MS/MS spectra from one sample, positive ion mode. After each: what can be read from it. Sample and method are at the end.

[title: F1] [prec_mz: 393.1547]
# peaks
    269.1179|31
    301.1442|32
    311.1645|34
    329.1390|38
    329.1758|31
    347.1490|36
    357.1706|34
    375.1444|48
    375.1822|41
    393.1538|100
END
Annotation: Ion C20H25O8+, likely [M+H]+ of C20H24O8; structure open. Estimated probability 0.89. Eluted at 6.0 min.
Assigned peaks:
  269.1179 C17H17O3+
  301.1442 C18H21O4+ (C2H4O4 lost)
  329.1390 C19H21O5+ (CH2O2 + H2O lost)
  347.1490 C19H23O6+ (CH2O2 lost)
  375.1444 C20H23O7+ (H2O lost)
  393.1538 precursor

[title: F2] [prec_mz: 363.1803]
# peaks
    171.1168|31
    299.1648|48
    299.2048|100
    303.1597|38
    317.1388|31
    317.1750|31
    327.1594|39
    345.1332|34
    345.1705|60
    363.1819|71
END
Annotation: Ion C20H27O6+, likely [M+H]+ of C20H26O6; structure open. Estimated probability 0.86. Eluted at 6.2 min.
Assigned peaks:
  171.1168 C13H15+
  299.1648 C19H23O3+ (CH2O2 + H2O lost)
  303.1597 C18H23O4+ (C2H4O2 lost)
  317.1388 C18H21O5+ (C2H6O lost)
  317.1750 C19H25O4+ (CH2O2 lost)
  327.1594 C20H23O4+ (2 H2O lost)
  345.1705 C20H25O5+ (H2O lost)
  363.1819 precursor

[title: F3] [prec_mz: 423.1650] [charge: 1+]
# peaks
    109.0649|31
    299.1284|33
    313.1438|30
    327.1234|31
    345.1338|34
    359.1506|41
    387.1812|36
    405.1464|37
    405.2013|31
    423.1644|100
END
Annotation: Ion C21H27O9+, likely [M+H]+ of C21H26O9; structure open. Estimated probability 0.82. Eluted at 5.9 min.
Assigned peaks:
  109.0649 C7H9O+
  299.1284 C18H19O4+
  313.1438 C19H21O4+
  327.1234 C19H19O5+ (C2H8O4 lost)
  345.1338 C19H21O6+ (C2H6O3 lost)
  423.1644 precursor

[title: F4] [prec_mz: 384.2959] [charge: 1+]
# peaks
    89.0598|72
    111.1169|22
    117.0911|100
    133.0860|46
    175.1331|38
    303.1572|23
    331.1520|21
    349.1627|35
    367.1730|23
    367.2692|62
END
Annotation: Ion C18H42NO7+, likely [M+NH4]+ of C18H38O7; structure open. This scan alone may not settle the call. Estimated probability 0.92. Eluted at 6.2 min.
Candidates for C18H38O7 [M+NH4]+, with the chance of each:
  13% OCCCCCCCCOCCOCCOCCOCCOCCO
  8% CCCCCCC(O)COCCOCCOCCOCCOCCO
  79% other
Assigned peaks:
  89.0598 C4H9O2+
  111.1169 C8H15+
  117.0911 C6H13O2+
  133.0860 C6H13O3+
  175.1331 C9H19O3+
  367.2692 C18H39O7+ (NH3 lost)

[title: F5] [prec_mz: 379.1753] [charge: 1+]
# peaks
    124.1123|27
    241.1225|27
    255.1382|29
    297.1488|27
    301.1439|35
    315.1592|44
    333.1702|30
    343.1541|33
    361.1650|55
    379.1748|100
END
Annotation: Ion C20H27O7+, likely [M+H]+ of C20H26O7; structure open. Estimated probability 0.89. Eluted at 6.6 min.
Assigned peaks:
  241.1225 C16H17O2+
  255.1382 C17H19O2+
  297.1488 C19H21O3+ (CH6O4 lost)
  301.1439 C18H21O4+ (C2H6O3 lost)
  315.1592 C19H23O4+ (CH2O2 + H2O lost)
  333.1702 C19H25O5+ (CH2O2 lost)
  343.1541 C20H23O5+ (2 H2O lost)
  361.1650 C20H25O6+ (H2O lost)
  379.1748 precursor

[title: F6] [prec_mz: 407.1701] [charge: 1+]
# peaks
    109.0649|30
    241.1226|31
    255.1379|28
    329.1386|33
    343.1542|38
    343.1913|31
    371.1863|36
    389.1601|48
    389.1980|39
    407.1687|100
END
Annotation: Ion C21H27O8+, likely [M+H]+ of C21H26O8; structure open. This scan alone may not settle the call. Estimated probability 0.77. Eluted at 6.6 min.
Assigned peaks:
  109.0649 C7H9O+
  241.1226 C16H17O2+
  255.1379 C17H19O2+
  329.1386 C19H21O5+ (C2H6O3 lost)
  343.1542 C20H23O5+ (CH2O2 + H2O lost)
  389.1601 C21H25O7+ (H2O lost)
  407.1687 precursor

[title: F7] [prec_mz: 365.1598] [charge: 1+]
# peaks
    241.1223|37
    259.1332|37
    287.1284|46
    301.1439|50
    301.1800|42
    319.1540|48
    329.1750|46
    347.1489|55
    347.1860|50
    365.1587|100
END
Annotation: Ion C19H25O7+, likely [M+H]+ of C19H24O7; structure open. Estimated probability 0.89. Eluted at 6.6 min.
Assigned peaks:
  241.1223 C16H17O2+
  259.1332 C16H19O3+
  287.1284 C17H19O4+ (C2H6O3 lost)
  301.1439 C18H21O4+ (CH2O2 + H2O lost)
  319.1540 C18H23O5+ (CH2O2 lost)
  347.1489 C19H23O6+ (H2O lost)
  365.1587 precursor

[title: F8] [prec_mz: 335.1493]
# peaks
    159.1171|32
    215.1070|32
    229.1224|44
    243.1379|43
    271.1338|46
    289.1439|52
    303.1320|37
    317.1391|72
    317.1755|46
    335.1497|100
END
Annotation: Ion C18H23O6+, likely [M+H]+ of C18H22O6; structure open. Estimated probability 0.75. Eluted at 6.1 min.
Assigned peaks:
  159.1171 C12H15+
  215.1070 C14H15O2+
  229.1224 C15H17O2+
  243.1379 C16H19O2+ (C2H4O4 lost)
  271.1338 C17H19O3+ (CH2O2 + H2O lost)
  289.1439 C17H21O4+ (CH2O2 lost)
  317.1391 C18H21O5+ (H2O lost)
  335.1497 precursor

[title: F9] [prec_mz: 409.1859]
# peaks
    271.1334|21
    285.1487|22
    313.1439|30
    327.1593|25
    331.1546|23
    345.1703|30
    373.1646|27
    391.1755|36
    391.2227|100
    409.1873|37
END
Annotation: Ion C21H29O8+, likely [M+H]+ of C21H28O8; structure open. Estimated probability 0.86. Eluted at 6.2 min.
Assigned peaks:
  271.1334 C17H19O3+
  285.1487 C18H21O3+
  313.1439 C19H21O4+ (C2H8O4 lost)
  327.1593 C20H23O4+ (CH6O4 lost)
  331.1546 C19H23O5+ (C2H6O3 lost)
  345.1703 C20H25O5+ (CH2O2 + H2O lost)
  373.1646 C21H25O6+ (2 H2O lost)
  391.1755 C21H27O7+ (H2O lost)
  409.1873 precursor

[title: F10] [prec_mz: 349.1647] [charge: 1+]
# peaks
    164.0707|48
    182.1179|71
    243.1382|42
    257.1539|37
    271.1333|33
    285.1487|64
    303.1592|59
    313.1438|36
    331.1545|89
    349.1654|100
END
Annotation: Ion C19H25O6+, likely [M+H]+ of C19H24O6; structure open. Estimated probability 0.83. Eluted at 6.1 min.
Assigned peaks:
  243.1382 C16H19O2+
  257.1539 C17H21O2+ (C2H4O4 lost)
  271.1333 C17H19O3+ (C2H6O3 lost)
  285.1487 C18H21O3+ (CH2O2 + H2O lost)
  303.1592 C18H23O4+ (CH2O2 lost)
  313.1438 C19H21O4+ (2 H2O lost)
  331.1545 C19H23O5+ (H2O lost)
  349.1654 precursor

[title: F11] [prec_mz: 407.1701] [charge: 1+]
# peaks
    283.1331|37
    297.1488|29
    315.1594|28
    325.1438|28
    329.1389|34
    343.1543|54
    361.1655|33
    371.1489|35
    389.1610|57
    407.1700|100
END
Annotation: Ion C21H27O8+, likely [M+H]+ of C21H26O8; structure open. Estimated probability 0.76. Eluted at 5.9 min.
Assigned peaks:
  283.1331 C18H19O3+
  297.1488 C19H21O3+
  315.1594 C19H23O4+ (C2H4O4 lost)
  325.1438 C20H21O4+ (CH6O4 lost)
  329.1389 C19H21O5+ (C2H6O3 lost)
  343.1543 C20H23O5+ (CH2O2 + H2O lost)
  361.1655 C20H25O6+ (CH2O2 lost)
  371.1489 C21H23O6+ (2 H2O lost)
  407.1700 precursor

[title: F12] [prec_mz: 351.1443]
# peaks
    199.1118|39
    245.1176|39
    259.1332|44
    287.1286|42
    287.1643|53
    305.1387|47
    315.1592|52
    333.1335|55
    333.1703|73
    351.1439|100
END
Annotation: Ion C18H23O7+, likely [M+H]+ of C18H22O7; structure open. Estimated probability 0.88. Eluted at 6.0 min.
Assigned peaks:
  199.1118 C14H15O+
  245.1176 C15H17O3+
  259.1332 C16H19O3+ (C2H4O4 lost)
  287.1286 C17H19O4+ (CH2O2 + H2O lost)
  305.1387 C17H21O5+ (CH2O2 lost)
  333.1335 C18H21O6+ (H2O lost)
  351.1439 precursor

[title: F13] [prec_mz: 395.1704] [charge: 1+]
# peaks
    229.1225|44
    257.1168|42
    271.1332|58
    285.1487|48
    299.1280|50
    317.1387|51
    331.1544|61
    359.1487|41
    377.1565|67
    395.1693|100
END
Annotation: Ion C20H27O8+, likely [M+H]+ of C20H26O8; structure open. This scan alone may not settle the call. Estimated probability 0.85. Eluted at 6.7 min.
Candidates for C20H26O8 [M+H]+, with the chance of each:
  7% C=C1CC2OC(=O)C(C)C2C(CC(=O)O)(C(=O)OC)C1CCC(C)=CC(=O)O
  3% CC1COC2C(O)C34C5CC(C(C)(C)C)C36CC(=O)OC6OC4(C(=O)O5)C12O
  3% COC(=O)C(C)C1OC(=O)C=C2C1C(O)C1OC(=O)C3(C)CCC(O)C2(C)C13
  87% other
Assigned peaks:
  229.1225 C15H17O2+
  257.1168 C16H17O3+
  271.1332 C17H19O3+
  285.1487 C18H21O3+
  299.1280 C18H19O4+ (C2H8O4 lost)
  317.1387 C18H21O5+ (C2H6O3 lost)
  331.1544 C19H23O5+ (CH2O2 + H2O lost)
  359.1487 C20H23O6+ (2 H2O lost)
  395.1693 precursor

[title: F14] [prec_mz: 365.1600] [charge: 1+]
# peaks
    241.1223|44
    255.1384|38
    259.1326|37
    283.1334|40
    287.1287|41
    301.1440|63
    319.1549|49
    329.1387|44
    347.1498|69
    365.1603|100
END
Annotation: Ion C19H25O7+, likely [M+H]+ of C19H24O7; structure open. Estimated probability 0.89. Eluted at 5.9 min.
Assigned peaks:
  241.1223 C16H17O2+
  255.1384 C17H19O2+
  259.1326 C16H19O3+
  283.1334 C18H19O3+ (CH6O4 lost)
  287.1287 C17H19O4+ (C2H6O3 lost)
  301.1440 C18H21O4+ (CH2O2 + H2O lost)
  319.1549 C18H23O5+ (CH2O2 lost)
  329.1387 C19H21O5+ (2 H2O lost)
  347.1498 C19H23O6+ (H2O lost)
  365.1603 precursor

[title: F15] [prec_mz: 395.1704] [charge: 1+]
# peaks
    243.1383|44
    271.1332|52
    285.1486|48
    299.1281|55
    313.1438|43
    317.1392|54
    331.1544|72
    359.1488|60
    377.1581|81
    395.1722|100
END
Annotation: Ion C20H27O8+, likely [M+H]+ of C20H26O8; structure open. Estimated probability 0.98. Eluted at 6.3 min.
Assigned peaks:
  243.1383 C16H19O2+
  271.1332 C17H19O3+
  285.1486 C18H21O3+
  299.1281 C18H19O4+ (C2H8O4 lost)
  313.1438 C19H21O4+ (CH6O4 lost)
  317.1392 C18H21O5+ (C2H6O3 lost)
  331.1544 C19H23O5+ (CH2O2 + H2O lost)
  359.1488 C20H23O6+ (2 H2O lost)
  395.1722 precursor

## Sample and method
Source given for the study: environmental samples
Instrument: Q Exactive
Material: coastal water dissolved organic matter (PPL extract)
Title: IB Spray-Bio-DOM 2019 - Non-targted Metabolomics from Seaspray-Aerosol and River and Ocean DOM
